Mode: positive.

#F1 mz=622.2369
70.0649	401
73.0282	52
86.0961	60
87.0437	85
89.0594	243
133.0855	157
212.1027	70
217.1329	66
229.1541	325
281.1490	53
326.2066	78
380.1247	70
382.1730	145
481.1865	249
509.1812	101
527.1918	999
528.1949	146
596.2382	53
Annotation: By mass alone: 133.0855 C6H13O3+, 89.0594 C4H9O2+, 87.0437 C4H7O2+, 86.0961 C5H12N+, 73.0282 C3H5O2+, 70.0649 C4H8N+. Tentative formulas, best first: C32H36N3O10+, score 0.15. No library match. Eluted at 531 s.

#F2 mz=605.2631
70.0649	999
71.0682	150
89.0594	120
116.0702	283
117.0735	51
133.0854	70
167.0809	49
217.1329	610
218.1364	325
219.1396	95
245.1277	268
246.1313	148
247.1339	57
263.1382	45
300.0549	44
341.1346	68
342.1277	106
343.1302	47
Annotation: By mass alone: 133.0854 C6H13O3+, 116.0702 C5H10NO2+, 89.0594 C4H9O2+, 70.0649 C4H8N+. No confident formula. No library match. Eluted at 536 s.

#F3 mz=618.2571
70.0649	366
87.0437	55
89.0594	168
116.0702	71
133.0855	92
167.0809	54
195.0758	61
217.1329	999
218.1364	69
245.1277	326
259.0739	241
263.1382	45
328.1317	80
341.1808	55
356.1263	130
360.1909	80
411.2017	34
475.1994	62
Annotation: Likely formula C29H39N5O8S ([M+H]+, ion C29H40N5O8S+). Confidence 0.70. Eluted at 528 s.
Annotated peaks: m/z 70.0649 C4H8N+; m/z 87.0437 C4H7O2+; m/z 116.0702 C5H10NO2+; m/z 167.0809 C8H11N2O2+; m/z 195.0758 C9H11N2O3+; m/z 217.1329 C13H17N2O+; m/z 245.1277 C14H17N2O2+; m/z 263.1382 C14H19N2O3+; m/z 341.1808 C15H25N4O5+; m/z 356.1263 C15H22N3O5S+; m/z 475.1994 C23H31N4O5S+

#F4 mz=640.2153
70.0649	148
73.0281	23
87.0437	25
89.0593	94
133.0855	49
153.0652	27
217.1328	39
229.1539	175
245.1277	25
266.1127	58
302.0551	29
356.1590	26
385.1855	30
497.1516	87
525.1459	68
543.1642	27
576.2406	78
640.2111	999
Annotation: By mass alone: 153.0652 C7H9N2O2+, 133.0855 C6H13O3+, 89.0593 C4H9O2+, 87.0437 C4H7O2+, 73.0281 C3H5O2+, 70.0649 C4H8N+. No confident formula. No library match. Eluted at 537 s.

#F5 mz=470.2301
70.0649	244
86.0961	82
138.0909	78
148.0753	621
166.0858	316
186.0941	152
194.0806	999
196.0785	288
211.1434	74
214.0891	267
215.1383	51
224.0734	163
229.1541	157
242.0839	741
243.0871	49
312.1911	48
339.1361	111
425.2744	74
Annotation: By mass alone: 166.0858 C9H12NO2+, 138.0909 C8H12NO+, 86.0961 C5H12N+, 70.0649 C4H8N+. Tentative formulas, best first: C22H36N3O6S+, score 0.43. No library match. Eluted at 526 s.

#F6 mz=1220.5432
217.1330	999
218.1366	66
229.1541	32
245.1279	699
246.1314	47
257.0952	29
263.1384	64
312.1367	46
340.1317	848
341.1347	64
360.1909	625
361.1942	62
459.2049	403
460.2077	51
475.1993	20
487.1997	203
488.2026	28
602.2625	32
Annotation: Likely formula C29H39N5O7S ([2M+NH4]+, ion C58H82N11O14S2+). Another ion of the same compound would help confirm this. Confidence 0.84. Eluted at 528 s.
Annotated peaks: m/z 217.1330 C13H17N2O+

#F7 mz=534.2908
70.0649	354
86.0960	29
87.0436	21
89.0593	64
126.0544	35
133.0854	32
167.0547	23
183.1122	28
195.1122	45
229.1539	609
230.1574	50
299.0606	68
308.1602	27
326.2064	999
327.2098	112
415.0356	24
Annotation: Best ion formula, uncertain: C26H40N5O7+. Confidence 0.57. Eluted at 536 s.
Annotated peaks: m/z 70.0649 C4H8N+; m/z 195.1122 C10H15N2O2+; m/z 229.1539 C11H21N2O3+; m/z 299.0606 C10H11N4O7+; m/z 326.2064 C16H28N3O4+

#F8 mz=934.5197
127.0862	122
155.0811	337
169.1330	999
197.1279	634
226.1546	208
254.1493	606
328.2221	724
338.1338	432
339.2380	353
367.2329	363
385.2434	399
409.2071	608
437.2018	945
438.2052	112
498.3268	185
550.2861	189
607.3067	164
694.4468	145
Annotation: By mass alone: 169.1330 C9H17N2O+, 155.0811 C7H11N2O2+, 127.0862 C6H11N2O+. No confident formula. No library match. Eluted at 529 s.

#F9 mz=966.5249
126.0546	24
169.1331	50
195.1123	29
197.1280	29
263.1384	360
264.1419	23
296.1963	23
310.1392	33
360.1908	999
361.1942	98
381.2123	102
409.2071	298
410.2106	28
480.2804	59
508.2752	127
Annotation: Likely formula C48H71N9O12 ([M+H]+, ion C48H72N9O12+). A better scan would help confirm this. Confidence 0.70. Eluted at 537 s.
Annotated peaks: m/z 169.1331 C9H17N2O+; m/z 263.1384 C14H19N2O3+

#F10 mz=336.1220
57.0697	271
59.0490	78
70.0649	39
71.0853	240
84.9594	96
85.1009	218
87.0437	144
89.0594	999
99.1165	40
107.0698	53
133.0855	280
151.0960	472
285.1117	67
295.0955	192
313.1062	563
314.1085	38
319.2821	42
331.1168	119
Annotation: By mass alone: 151.0960 C6H15O4+, 133.0855 C6H13O3+, 107.0698 C4H11O3+, 89.0594 C4H9O2+, 87.0437 C4H7O2+, 85.1009 C6H13+, 71.0853 C5H11+, 59.0490 C3H7O+, 57.0697 C4H9+. No confident formula. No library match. Eluted at 522 s.

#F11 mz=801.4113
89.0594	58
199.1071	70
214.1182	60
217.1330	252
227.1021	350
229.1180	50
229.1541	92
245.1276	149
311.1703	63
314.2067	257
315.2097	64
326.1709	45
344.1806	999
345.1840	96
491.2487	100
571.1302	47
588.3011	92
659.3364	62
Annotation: Likely formula C38H56N8O11 ([M+H]+, ion C38H57N8O11+). Confidence 0.90. Eluted at 527 s.
Chance of each structure for C38H56N8O11 [M+H]+: 0.10 CC(N)C(=O)NC(C)C(=O)NC(C)C(=O)N1CCCC1C(=O)NC(Cc1ccccc1)C(=O)N1CCCC1C(=O)NC(CCC(=O)O)C(=O)NC(C(=O)O)C(C)C (in silico); 0.90 none of these
Annotated peaks: m/z 199.1071 C9H15N2O3+; m/z 214.1182 C9H16N3O3+; m/z 217.1330 C13H17N2O+; m/z 227.1021 C10H15N2O4+; m/z 229.1541 C11H21N2O3+; m/z 245.1276 C14H17N2O2+; m/z 311.1703 C14H23N4O4+; m/z 344.1806 C15H26N3O6+; m/z 588.3011 C29H42N5O8+; m/z 659.3364 C32H47N6O9+

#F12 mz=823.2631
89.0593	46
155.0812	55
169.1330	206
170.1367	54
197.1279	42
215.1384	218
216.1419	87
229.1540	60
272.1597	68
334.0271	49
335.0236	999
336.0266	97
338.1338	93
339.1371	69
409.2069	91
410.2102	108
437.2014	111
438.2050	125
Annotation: By mass alone: 169.1330 C9H17N2O+, 155.0812 C7H11N2O2+. No confident formula. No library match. Eluted at 537 s.

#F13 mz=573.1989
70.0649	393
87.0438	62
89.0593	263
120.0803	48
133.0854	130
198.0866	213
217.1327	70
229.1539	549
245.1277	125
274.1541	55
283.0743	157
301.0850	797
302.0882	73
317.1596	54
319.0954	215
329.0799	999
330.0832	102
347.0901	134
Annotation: By mass alone: 133.0854 C6H13O3+, 89.0593 C4H9O2+, 87.0438 C4H7O2+, 70.0649 C4H8N+. Tentative formulas, best first: C27H33N4O8S+, score 0.30. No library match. Eluted at 538 s.

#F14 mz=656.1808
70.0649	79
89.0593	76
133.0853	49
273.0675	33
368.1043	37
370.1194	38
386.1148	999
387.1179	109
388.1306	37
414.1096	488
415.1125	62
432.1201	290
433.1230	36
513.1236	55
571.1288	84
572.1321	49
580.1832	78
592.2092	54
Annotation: By mass alone: 89.0593 C4H9O2+, 70.0649 C4H8N+. No confident formula. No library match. Eluted at 535 s.

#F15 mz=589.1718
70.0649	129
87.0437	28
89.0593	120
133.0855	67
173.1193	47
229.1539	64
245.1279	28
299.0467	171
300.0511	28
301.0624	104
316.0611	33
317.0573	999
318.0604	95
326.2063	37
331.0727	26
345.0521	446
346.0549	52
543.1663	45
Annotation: By mass alone: 133.0855 C6H13O3+, 89.0593 C4H9O2+, 70.0649 C4H8N+. No confident formula. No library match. Eluted at 537 s.

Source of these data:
Sample origin: Archangium primigenium
MS platform: Orbitrap Fusion
Method: Orbitrap Fusion
Dataset: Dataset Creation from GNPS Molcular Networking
Tags: Archangium
